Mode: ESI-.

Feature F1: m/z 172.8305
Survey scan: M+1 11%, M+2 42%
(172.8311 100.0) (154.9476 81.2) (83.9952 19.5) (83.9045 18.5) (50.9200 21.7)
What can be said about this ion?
Likely inorganic or metal-containing ion. Eluted at 4.8 min. CE 77.

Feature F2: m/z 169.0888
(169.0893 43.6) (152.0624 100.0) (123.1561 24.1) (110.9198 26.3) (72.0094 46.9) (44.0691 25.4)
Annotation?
Neutral losses: NH3 to 152.0624. No confident formula. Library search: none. The spectrum may be mixed. Eluted at 4.8 min. CE 77.

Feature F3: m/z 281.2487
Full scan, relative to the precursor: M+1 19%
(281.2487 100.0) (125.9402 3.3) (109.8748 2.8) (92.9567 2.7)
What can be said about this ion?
Ion formula C18H33O2-; adduct and structure open. Eluted at 4.8 min. CE 77.

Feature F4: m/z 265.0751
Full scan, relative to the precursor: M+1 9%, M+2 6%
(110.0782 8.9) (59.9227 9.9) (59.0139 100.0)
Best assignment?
Ion C10H17O6S-, likely [M-H]- of C10H18O6S; structure open. This scan alone may not settle the call. Eluted at 4.8 min. CE 77.
Peaks: 59.0139 = C2H3O2-

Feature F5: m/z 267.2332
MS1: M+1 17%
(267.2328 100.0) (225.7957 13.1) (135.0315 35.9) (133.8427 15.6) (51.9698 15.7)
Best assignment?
Best ion formula, uncertain: C17H31O2-. Eluted at 4.8 min. CE 77.

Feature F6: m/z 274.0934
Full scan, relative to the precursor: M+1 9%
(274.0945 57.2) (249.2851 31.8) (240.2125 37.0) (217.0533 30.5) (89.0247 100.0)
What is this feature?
Ion C11H16NO7-, likely [M-H]- of C11H17NO7; structure open. Eluted at 4.8 min. CE 77.
Ranked candidates for C11H17NO7 [M-H]-: CC(O)=NC1C2OCC(O2)C(O)C1OC(C)C(=O)O, p=0.48; CC(=O)NC1C2COC(O2)C(O)C1OC(C)C(=O)O, p=0.06; O=C(O)CCOC(=O)C1CC(OCCC(=O)O)CN1, p=0.03; something else, p=0.43
Peaks: 274.0945 = C11H16NO7- (precursor); 89.0247 = C3H5O3-

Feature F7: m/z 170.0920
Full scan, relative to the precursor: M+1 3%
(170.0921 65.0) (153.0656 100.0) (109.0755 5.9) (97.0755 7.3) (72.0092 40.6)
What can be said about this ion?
Neutral losses: NH3 to 153.0656. No confident formula. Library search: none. Eluted at 4.8 min. CE 77.

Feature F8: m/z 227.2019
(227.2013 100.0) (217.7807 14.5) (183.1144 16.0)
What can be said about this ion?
Ion formula C14H27O2-; adduct and structure open. This scan alone may not settle the call. The spectrum may be mixed. Eluted at 4.8 min. CE 77.

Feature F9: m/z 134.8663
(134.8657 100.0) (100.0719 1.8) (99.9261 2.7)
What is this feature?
Likely inorganic or metal-containing ion. This scan alone may not settle the call. Eluted at 4.8 min. CE 77.

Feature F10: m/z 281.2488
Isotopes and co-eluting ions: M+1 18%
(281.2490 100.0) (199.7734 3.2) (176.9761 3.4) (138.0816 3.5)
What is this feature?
Ion formula C18H33O2-; adduct and structure open. Eluted at 4.8 min. CE 77.

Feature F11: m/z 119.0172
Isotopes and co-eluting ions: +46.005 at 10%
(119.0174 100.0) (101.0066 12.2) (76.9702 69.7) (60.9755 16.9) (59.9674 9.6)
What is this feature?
Best ion formula, uncertain: C4H7O2S-. Likely class: Sulfonyls. Eluted at 4.8 min. CE 77.
Peaks: 119.0174 = C4H7O2S- (precursor); 101.0066 = C4H5OS- (loss of H2O); 76.9702 = CHO2S- (loss of C3H6); 60.9755 = CHOS- (loss of C3H6O)

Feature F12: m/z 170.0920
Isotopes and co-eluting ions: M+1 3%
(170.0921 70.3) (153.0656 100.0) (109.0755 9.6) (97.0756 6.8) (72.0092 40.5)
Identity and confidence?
Neutral losses: NH3 to 153.0656. No confident formula. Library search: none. Eluted at 4.9 min. CE 77.

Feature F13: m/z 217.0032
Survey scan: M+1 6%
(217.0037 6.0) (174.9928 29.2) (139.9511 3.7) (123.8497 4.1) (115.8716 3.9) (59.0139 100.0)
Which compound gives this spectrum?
Neutral losses: C2H2O to 174.9928. Tentative formulas, best first: C4H11O6P2- 0.16. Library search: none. Eluted at 4.9 min. CE 77.

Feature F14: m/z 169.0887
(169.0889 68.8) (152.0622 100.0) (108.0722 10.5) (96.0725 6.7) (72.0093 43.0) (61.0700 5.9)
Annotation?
Neutral losses: NH3 to 152.0622. No confident formula. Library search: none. Eluted at 4.9 min. CE 77.

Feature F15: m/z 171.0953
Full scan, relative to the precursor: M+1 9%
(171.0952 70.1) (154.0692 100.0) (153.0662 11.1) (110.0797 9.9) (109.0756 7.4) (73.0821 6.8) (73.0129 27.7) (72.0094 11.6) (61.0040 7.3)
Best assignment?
Neutral losses: NH3 to 154.0692. No confident formula. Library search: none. Eluted at 4.9 min. CE 77.

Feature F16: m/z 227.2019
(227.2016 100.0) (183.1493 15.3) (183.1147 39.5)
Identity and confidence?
Ion formula C14H27O2-; adduct and structure open. This scan alone may not settle the call. The spectrum may be mixed. Eluted at 4.9 min. CE 77.

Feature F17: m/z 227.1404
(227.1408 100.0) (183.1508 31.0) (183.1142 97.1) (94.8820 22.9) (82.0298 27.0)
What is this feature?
Best ion formula, uncertain: C11H19N2O3-. The spectrum may be mixed. Eluted at 4.9 min. CE 77.
Peaks: 227.1408 = C11H19N2O3- (precursor); 183.1508 = C10H19N2O- (loss of CO2); 183.1142 = C9H15N2O2- (loss of C2H4O); 82.0298 = C4H4NO-

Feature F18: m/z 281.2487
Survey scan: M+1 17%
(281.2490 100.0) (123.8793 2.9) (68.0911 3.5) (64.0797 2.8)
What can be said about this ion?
Ion formula C18H33O2-; adduct and structure open. Eluted at 4.9 min. CE 77.

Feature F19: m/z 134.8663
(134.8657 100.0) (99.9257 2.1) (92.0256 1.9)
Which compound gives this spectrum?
Likely inorganic or metal-containing ion. This scan alone may not settle the call. Eluted at 4.9 min. CE 77.

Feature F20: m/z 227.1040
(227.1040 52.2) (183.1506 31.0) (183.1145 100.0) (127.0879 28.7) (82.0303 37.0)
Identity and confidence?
[M-H]- of C10H16N2O4; probably Pyroglutamylvaline, CC(C)C(NC(=O)C1CCC(=O)N1)C(=O)O or a near isomer. The spectrum may be mixed. Eluted at 4.9 min. CE 77.
Ranked candidates for C10H16N2O4 [M-H]-: Pyroglutamylvaline, CC(C)C(NC(=O)C1CCC(=O)N1)C(=O)O, p=0.83; 2-[(5-oxopyrrolidine-2-carbonyl)amino]pentanoic acid, CCCC(NC(=O)C1CCC(=O)N1)C(=O)O, p=0.04; something else, p=0.13
Peaks: 227.1040 = C10H15N2O4- (precursor); 183.1145 = C9H15N2O2- (loss of CO2); 127.0879 = C6H11N2O-; 82.0303 = C4H4NO-

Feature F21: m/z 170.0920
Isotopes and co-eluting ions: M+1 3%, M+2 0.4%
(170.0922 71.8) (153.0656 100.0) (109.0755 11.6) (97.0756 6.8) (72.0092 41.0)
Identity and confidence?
Neutral losses: NH3 to 153.0656. No confident formula. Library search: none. Eluted at 4.9 min. CE 77.

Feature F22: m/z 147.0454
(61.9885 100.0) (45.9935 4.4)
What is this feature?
Best ion formula, uncertain: C9H7O2-. Some main peaks are unassigned, so the spectrum may be mixed. The spectrum may be mixed. Eluted at 4.9 min. CE 77.

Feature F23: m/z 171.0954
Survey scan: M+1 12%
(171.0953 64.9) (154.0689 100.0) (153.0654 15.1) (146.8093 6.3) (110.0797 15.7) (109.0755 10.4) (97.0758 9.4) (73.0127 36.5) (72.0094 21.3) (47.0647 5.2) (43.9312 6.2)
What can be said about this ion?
Neutral losses: NH3 to 154.0689. No confident formula. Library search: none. Eluted at 4.9 min. CE 77.

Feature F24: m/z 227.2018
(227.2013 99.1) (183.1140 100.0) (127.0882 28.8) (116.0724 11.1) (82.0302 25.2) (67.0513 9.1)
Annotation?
Best ion formula, uncertain: C14H27O2-. The spectrum may be mixed. Eluted at 4.9 min. CE 77.

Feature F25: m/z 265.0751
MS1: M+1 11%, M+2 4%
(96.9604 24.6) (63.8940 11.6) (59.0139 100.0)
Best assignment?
Best ion formula, uncertain: C10H17O6S-. Eluted at 5.0 min. CE 77.
Peaks: 96.9604 = HO4S-; 59.0139 = C2H3O2-

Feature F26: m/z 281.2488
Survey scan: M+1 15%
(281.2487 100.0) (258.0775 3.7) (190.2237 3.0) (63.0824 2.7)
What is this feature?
Ion formula C18H33O2-; adduct and structure open. Eluted at 5.0 min. CE 77.

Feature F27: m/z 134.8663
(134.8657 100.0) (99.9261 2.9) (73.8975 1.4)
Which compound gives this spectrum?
Likely inorganic or metal-containing ion. This scan alone may not settle the call. The spectrum may be mixed. Eluted at 5.0 min. CE 77.

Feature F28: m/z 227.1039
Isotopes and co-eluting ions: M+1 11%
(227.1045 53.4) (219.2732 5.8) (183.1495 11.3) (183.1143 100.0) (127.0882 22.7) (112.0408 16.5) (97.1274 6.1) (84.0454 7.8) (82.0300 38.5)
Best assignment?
[M-H]- of C10H16N2O4; probably Pyroglutamylvaline, CC(C)C(NC(=O)C1CCC(=O)N1)C(=O)O or a near isomer. Likely class: Carboxylic acids and derivatives. Eluted at 5.0 min. CE 77.
Ranked candidates for C10H16N2O4 [M-H]-: Pyroglutamylvaline, CC(C)C(NC(=O)C1CCC(=O)N1)C(=O)O, p=0.84; 2-[(5-oxopyrrolidine-2-carbonyl)amino]pentanoic acid, CCCC(NC(=O)C1CCC(=O)N1)C(=O)O, p=0.04; something else, p=0.12
Peaks: 227.1045 = C10H15N2O4- (precursor); 183.1143 = C9H15N2O2- (loss of CO2); 127.0882 = C6H11N2O-; 112.0408 = C5H6NO2-; 84.0454 = C4H6NO-; 82.0300 = C4H4NO-

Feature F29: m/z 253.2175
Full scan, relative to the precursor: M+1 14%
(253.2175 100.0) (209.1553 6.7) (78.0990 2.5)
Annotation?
Ion C16H29O2-, likely [M-H]- of C16H30O2; structure open. This scan alone may not settle the call. Eluted at 5.0 min. CE 77.
Peaks: 253.2175 = C16H29O2- (precursor); 209.1553 = C13H21O2- (loss of C3H8)

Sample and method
Sample origin: Escherichia coli
Acquired on: Thermo Orbitrap Exploris 240
Strain: clinical isolate
Material: bacterial cell pellet
Time: 0 h
Dose: 4x MIC
Dataset: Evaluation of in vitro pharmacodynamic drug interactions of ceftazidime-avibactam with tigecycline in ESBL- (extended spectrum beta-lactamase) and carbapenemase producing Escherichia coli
